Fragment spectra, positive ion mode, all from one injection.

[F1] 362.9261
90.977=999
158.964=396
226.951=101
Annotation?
Probably not a sample metabolite as such: salt cluster ion, C5H5O10Na6+. Eluted at 408 s.

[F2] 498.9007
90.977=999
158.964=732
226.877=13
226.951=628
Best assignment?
Probably not a sample metabolite as such: salt cluster ion, C7H3O10F6Na6+. Eluted at 407 s.

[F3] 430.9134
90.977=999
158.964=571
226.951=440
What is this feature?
Probably not a sample metabolite as such: salt cluster ion, C6H6O12Na7+. Eluted at 404 s.

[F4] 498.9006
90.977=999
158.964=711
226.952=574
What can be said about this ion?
Probably not a sample metabolite as such: salt cluster ion, C7H3O10F6Na6+. Eluted at 401 s.

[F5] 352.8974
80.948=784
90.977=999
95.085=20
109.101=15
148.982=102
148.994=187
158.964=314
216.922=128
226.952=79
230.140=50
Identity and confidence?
Likely inorganic or metal-containing ion. Eluted at 402 s.

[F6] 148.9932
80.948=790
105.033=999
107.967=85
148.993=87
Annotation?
Likely inorganic or metal-containing ion. A better scan would help confirm this. Eluted at 399 s.

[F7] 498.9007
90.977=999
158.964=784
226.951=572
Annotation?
Probably not a sample metabolite as such: salt cluster ion, C7H3O10F6Na6+. Eluted at 394 s.

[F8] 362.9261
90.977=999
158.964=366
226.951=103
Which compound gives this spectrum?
Probably not a sample metabolite as such: salt cluster ion, C5H5O10Na6+. Eluted at 402 s.

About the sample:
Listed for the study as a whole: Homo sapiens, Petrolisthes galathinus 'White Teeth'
MS platform: Q Exactive
Extract: methanol-water (1:1)
Method: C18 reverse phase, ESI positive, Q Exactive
Dataset: phase2 1000 teeth
Keywords: Teeth, Stains
Repository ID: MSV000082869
